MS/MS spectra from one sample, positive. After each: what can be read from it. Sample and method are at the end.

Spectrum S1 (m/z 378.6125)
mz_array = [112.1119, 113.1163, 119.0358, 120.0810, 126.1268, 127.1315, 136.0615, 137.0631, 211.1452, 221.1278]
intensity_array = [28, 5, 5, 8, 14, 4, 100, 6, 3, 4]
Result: Low-mass fragments fit 126.1268 C8H16N+, 120.0810 C8H10N+, 112.1119 C7H14N+. RT = 231 s

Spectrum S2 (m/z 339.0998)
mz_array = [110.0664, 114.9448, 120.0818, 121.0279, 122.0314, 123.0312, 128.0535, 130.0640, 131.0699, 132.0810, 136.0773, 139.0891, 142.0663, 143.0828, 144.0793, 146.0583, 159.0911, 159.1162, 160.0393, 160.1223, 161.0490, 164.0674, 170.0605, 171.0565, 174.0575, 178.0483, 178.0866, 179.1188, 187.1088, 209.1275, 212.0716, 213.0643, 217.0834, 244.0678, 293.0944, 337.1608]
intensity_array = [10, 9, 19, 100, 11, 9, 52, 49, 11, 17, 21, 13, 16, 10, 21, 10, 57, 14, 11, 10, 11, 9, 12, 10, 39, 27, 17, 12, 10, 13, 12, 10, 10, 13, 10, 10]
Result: C15H19N2O5S+; most likely C15H18N2O5S as [M+H]+. No structure assigned. A better scan would help confirm this. RT = 231 s.
Peak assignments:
- 293.0944 = C14H17N2O3S+ loss of CH2O2
- 213.0643 = C12H9N2O2+
- 209.1275 = C11H17N2O2+
- 178.0866 = C10H12NO2+
- 174.0575 = C7H12NO2S+
- 170.0605 = C11H8NO+
- 160.0393 = C9H6NO2+
- 159.1162 = C12H15+
- 159.0911 = C10H11N2+
- 132.0810 = C9H10N+
- 130.0640 = C9H8N+
- 128.0535 = C6H10NS+
- 121.0279 = C7H5O2+
Possible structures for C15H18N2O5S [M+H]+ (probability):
- CC1(C)SC(CNC(=O)C(=O)c2ccc(O)cc2)NC1C(=O)O (in silico) 10%
- CC1(C)SC(C(C=O)NC(=O)c2ccccc2O)NC1C(=O)O (in silico) 4%
- none of these 86%

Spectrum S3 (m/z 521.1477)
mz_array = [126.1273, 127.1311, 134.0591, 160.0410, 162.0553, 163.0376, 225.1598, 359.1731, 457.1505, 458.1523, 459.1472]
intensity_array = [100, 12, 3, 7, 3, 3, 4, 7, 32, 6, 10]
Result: Tentative composition C18H35ClN2O9PS+. Likely class: Carboxylic acids and derivatives. RT = 232 s.
Peak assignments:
- 459.1472 = C17H33ClN2O6PS+ loss of CH2O3
- 126.1273 = C8H16N+
Possible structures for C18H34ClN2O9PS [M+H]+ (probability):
- CCCC1CC(C(=O)NC(C(C)Cl)C2OC(S(C)=O)C(OP(=O)(O)O)C(O)C2O)N(C)C1 13%
- none of these 87%

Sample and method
Listed for the study as a whole: Homo sapiens, Rattus norvegicus
Acquired on: maXis
Preparation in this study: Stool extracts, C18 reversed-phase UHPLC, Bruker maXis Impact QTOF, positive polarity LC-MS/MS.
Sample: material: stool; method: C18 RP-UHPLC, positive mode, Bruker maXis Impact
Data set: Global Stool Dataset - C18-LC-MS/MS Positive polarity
